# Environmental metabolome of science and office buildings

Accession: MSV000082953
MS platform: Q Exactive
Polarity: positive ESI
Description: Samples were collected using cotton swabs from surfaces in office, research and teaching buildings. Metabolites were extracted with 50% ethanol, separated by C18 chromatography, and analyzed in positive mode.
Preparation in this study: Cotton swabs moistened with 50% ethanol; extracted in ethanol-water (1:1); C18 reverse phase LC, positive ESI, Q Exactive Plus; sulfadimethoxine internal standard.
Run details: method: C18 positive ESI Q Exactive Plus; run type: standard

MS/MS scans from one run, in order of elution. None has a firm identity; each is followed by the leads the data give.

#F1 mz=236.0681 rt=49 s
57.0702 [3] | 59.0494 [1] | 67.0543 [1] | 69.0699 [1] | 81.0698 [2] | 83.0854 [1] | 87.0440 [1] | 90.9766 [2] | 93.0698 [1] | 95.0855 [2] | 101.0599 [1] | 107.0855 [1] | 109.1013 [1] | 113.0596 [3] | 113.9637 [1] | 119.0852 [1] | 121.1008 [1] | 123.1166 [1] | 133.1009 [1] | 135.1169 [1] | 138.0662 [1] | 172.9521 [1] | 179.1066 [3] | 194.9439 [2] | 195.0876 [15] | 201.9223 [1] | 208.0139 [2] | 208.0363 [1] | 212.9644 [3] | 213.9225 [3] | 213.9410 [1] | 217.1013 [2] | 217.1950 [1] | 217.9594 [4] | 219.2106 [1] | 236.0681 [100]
Small ions: 138.0662 C6H8N3O+, 113.0596 C6H9O2+, 101.0599 C5H9O2+, 95.0855 C7H11+, 93.0698 C7H9+, 83.0854 C6H11+, 81.0698 C6H9+, 69.0699 C5H9+, 67.0543 C5H7+, 59.0494 C3H7O+, 57.0702 C4H9+.

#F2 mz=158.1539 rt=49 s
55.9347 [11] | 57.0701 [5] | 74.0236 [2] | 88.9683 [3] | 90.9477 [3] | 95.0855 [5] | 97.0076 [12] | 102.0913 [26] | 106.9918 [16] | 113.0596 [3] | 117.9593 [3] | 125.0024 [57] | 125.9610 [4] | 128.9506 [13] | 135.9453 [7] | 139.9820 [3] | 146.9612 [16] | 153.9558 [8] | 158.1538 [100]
Best ion formula, uncertain: C9H20NO+.

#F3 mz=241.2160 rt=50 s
55.0546 [18] C4H7+ | 57.0702 [52] C4H9+ | 67.0544 [31] C5H7+ | 69.0700 [51] C5H9+ | 71.0492 [20] C4H7O+ | 71.0857 [32] C5H11+ | 79.0543 [12] C6H7+ | 81.0699 [57] C6H9+ | 83.0855 [43] C6H11+ | 85.0647 [16] C5H9O+ | 85.1012 [16] C6H13+ | 87.0804 [13] C5H11O+ | 93.0698 [21] C7H9+ | 95.0855 [60] C7H11+ | 97.0649 [19] C6H9O+ | 97.1012 [29] C7H13+ | 99.0805 [14] C6H11O+ | 107.0855 [25] C8H11+ | 109.1012 [41] C8H13+ | 121.1011 [38] C9H13+ | 123.1168 [26] C9H15+ | 135.1167 [33] | 149.1327 [27] | 163.1480 [12] C12H19+ (loss of C3H10O2) | 177.9797 [13] | 181.1218 [13] | 194.9437 [50] | 195.1232 [20] | 199.9967 [26] | 205.1950 [23] C15H25+ (loss of 2 H2O) | 217.9595 [73] | 218.0061 [28] | 223.1323 [12] | 223.1697 [39] | 223.2045 [16] | 241.2162 [100] C15H29O2+ precursor
Ion formula C15H29O2+; adduct and structure open. (p = 0.99)

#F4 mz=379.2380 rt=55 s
57.0702 [15] C4H9+ | 71.0856 [14] C5H11+ | 95.0854 [4] C7H11+ | 105.0336 [8] C7H5O+ | 197.0285 [4] | 232.0759 [79] | 233.0793 [9] | 250.0863 [100] C16H12NO2+ | 251.0905 [9] | 355.1977 [22] | 356.1971 [14]
[M+NH4]+ of C24H27NO2; best candidate, uncertain: Octocrylene, CCCCC(CC)COC(=O)C(C#N)=C(c1ccccc1)c1ccccc1. Class: Benzene and substituted derivatives. (p = 0.66).
Possible structures for C24H27NO2 [M+NH4]+ (probability): Octocrylene, CCCCC(CC)COC(=O)C(C#N)=C(c1ccccc1)c1ccccc1 0.66; not listed 0.34

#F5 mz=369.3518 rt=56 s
57.0702 [19] C4H9+ | 67.0544 [5] C5H7+ | 69.0699 [12] C5H9+ | 71.0856 [13] C5H11+ | 81.0699 [29] C6H9+ | 83.0854 [21] C6H11+ | 85.1015 [9] C6H13+ | 95.0855 [28] C7H11+ | 97.1012 [13] C7H13+ | 105.0701 [6] C8H9+ | 107.0856 [10] C8H11+ | 109.1012 [32] C8H13+ | 111.1166 [6] C8H15+ | 121.1011 [14] C9H13+ | 123.1164 [20] C9H15+ | 133.1013 [6] C10H13+ | 135.1170 [48] C10H15+ | 147.1168 [41] C11H15+ | 149.1328 [20] C11H17+ | 151.0989 [5] | 161.1325 [35] C12H17+ | 163.1485 [6] C12H19+ | 169.1098 [6] | 175.1481 [11] C13H19+ | 189.1639 [9] C14H21+ | 203.1800 [10] C15H23+ | 215.1799 [6] C16H23+ | 243.2101 [6] C18H27+ | 247.2407 [4] | 257.2260 [5] C19H29+ | 259.2418 [11] C19H31+ | 262.1431 [13] | 264.1599 [17] | 308.1491 [27] | 326.1595 [71] | 369.3507 [100] C27H45+ precursor
Ion formula C27H45+; adduct and structure open. (p = 1.00)

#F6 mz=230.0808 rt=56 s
57.0702 [4] | 81.0699 [6] | 95.0855 [8] | 109.1011 [6] | 212.0705 [100] C13H10NO2+ (loss of H2O) | 213.0733 [6] | 230.0811 [67] C13H12NO3+ precursor
Ion C13H12NO3+, likely [M+H]+ of C13H11NO3; structure open. This scan alone may not settle the call. (p = 0.91)

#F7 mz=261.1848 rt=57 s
57.0702 [23] C4H9+ | 81.0700 [1] C6H9+ | 84.9598 [3] | 95.0857 [1] C7H11+ | 109.1012 [2] C8H13+ | 113.0596 [5] C6H9O2+ | 121.1012 [1] C9H13+ | 149.0233 [3] | 149.0598 [1] C9H9O2+ | 149.1326 [3] C11H17+ | 157.9924 [1] | 163.1117 [2] C11H15O+ (loss of C6H10O) | 205.1226 [11] C13H17O2+ (loss of C4H8) | 219.1744 [4] C15H23O+ (loss of C2H2O) | 232.9334 [2] | 237.9085 [10] | 237.9603 [2] | 238.9280 [10] | 239.0396 [2] | 243.0804 [1] | 243.2104 [1] | 244.0923 [2] | 255.9186 [2] | 256.9399 [7] | 261.1847 [100] C17H25O2+ precursor
Ion C17H25O2+, likely [M+H]+ of C17H24O2; structure open. This scan alone may not settle the call. (p = 0.75)

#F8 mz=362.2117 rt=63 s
57.0701 [13] C4H9+ (*CCCC) | 71.0856 [8] C5H11+ | 74.0965 [7] C4H12N+ | 90.9765 [7] | 105.0335 [11] C7H5O+ | 232.0756 [100] C16H10NO+ (*C(=O)C(C#N)=C(c1ccccc1)c1ccccc1) | 233.0794 [11] | 250.0863 [85] C16H12NO2+ (*OC(=O)C(C#N)=C(c1ccccc1)c1ccccc1) | 251.0898 [9] | 318.1321 [12] | 338.8053 [9] | 338.9081 [7]
[M+H]+ of C24H27NO2, probably Octocrylene, CCCCC(CC)COC(=O)C(C#N)=C(c1ccccc1)c1ccccc1. (p = 0.79).
Possible structures for C24H27NO2 [M+H]+ (probability): Octocrylene, CCCCC(CC)COC(=O)C(C#N)=C(c1ccccc1)c1ccccc1 0.79; not listed 0.21

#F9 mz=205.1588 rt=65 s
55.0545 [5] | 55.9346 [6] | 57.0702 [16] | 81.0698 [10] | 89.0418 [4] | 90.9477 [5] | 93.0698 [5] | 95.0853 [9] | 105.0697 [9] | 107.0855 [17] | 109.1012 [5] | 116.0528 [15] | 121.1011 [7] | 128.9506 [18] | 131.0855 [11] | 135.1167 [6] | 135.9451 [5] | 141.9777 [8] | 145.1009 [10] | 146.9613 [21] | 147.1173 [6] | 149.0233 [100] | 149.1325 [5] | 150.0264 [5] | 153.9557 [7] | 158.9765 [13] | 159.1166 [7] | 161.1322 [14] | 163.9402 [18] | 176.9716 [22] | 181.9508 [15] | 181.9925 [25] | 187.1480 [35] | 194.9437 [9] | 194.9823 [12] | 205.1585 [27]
Best ion formula, uncertain: C14H21O+. Much of the strong signal is not assigned to this ion.

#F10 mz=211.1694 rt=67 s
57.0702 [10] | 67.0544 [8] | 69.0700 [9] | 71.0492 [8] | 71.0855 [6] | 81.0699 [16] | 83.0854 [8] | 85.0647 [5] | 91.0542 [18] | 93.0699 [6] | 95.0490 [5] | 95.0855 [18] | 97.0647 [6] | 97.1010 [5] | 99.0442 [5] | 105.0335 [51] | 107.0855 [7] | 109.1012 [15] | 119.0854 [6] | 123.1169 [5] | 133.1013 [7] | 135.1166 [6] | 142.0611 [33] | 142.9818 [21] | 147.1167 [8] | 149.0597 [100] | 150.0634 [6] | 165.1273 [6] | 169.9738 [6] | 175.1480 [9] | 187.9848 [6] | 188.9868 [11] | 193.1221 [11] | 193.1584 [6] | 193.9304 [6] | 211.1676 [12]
Ion C13H23O2+, likely [M+H]+ of C13H22O2; structure open. Much of the strong signal is not assigned to this ion.

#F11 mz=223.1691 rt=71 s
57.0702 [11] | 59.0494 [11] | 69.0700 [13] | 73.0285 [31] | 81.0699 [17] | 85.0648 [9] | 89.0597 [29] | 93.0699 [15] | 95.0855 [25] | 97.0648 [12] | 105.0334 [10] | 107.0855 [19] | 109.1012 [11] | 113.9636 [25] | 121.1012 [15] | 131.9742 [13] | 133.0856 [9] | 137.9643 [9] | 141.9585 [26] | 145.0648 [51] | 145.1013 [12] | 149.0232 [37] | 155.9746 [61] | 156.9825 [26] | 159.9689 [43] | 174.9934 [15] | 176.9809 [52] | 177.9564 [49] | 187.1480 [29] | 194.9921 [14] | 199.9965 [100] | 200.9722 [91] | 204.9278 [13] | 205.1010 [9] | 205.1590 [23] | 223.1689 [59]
Best ion formula, uncertain: C14H23O2+. The call may need more than this one scan. Much of the strong signal is not assigned to this ion.

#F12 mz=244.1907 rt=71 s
55.0547 [16] C4H7+ | 57.0703 [53] C4H9+ | 67.0544 [27] C5H7+ | 69.0699 [52] C5H9+ | 71.0492 [25] C4H7O+ | 71.0855 [26] C5H11+ | 74.0964 [42] | 81.0700 [52] C6H9+ | 83.0856 [45] C6H11+ | 85.0647 [30] C5H9O+ | 90.9766 [59] | 95.0855 [95] C7H11+ | 97.0648 [13] C6H9O+ | 97.1012 [36] C7H13+ | 99.0805 [15] C6H11O+ | 105.0335 [34] C7H5O+ | 105.0700 [25] C8H9+ | 107.0855 [27] C8H11+ | 109.1010 [53] C8H13+ | 111.1170 [13] C8H15+ | 113.0595 [76] C6H9O2+ | 119.0855 [15] C9H11+ | 123.1172 [29] C9H15+ | 127.0755 [15] C7H11O2+ | 133.1010 [27] C10H13+ | 147.1169 [13] C11H15+ (loss of C2H11NO3) | 149.1323 [14] C11H17+ (loss of C2H9NO3) | 202.9323 [13] | 203.9314 [15] | 216.8910 [38] | 220.9059 [13] | 220.9921 [68] | 225.9963 [77] | 226.0863 [100] | 226.1797 [92] C13H24NO2+ (loss of H2O) | 234.9009 [15]
Best ion formula, uncertain: C13H26NO3+. (p = 0.87)

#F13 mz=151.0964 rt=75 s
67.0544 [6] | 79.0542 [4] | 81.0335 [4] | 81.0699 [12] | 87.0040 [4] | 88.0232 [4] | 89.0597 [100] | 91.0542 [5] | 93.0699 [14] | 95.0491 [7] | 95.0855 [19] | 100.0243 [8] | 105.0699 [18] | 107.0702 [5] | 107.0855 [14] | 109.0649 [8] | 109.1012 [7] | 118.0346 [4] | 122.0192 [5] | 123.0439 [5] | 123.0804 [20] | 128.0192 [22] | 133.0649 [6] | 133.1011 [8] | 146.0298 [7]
Ion C6H15O4+, likely [M+H]+ of C6H14O4; structure open.

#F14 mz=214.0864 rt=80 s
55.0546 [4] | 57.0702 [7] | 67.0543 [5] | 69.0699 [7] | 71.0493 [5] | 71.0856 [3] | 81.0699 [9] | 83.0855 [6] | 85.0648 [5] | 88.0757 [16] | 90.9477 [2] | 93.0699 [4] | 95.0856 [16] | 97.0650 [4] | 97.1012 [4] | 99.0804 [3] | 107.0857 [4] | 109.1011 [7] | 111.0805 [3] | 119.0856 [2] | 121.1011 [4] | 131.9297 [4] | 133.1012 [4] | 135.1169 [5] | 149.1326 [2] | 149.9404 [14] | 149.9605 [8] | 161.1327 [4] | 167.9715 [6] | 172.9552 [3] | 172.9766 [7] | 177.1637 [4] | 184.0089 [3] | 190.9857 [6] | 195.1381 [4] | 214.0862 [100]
Small ions: 135.1169 C10H15+, 119.0856 C9H11+, 93.0699 C7H9+, 88.0757 C4H10NO+, 81.0699 C6H9+, 67.0543 C5H7+, 57.0702 C4H9+, 55.0546 C4H7+.

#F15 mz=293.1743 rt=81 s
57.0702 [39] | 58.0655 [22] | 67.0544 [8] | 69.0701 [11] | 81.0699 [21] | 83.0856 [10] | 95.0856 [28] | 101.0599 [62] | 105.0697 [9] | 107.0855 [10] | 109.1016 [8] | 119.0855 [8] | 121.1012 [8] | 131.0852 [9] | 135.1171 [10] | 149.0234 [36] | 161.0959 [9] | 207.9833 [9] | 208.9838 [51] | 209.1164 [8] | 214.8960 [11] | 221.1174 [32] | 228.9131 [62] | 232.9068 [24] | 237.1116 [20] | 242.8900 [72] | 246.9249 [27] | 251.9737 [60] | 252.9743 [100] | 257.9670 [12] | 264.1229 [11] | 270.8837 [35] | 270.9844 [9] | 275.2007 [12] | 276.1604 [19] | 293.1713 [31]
Best ion formula, uncertain: C17H25O4+.
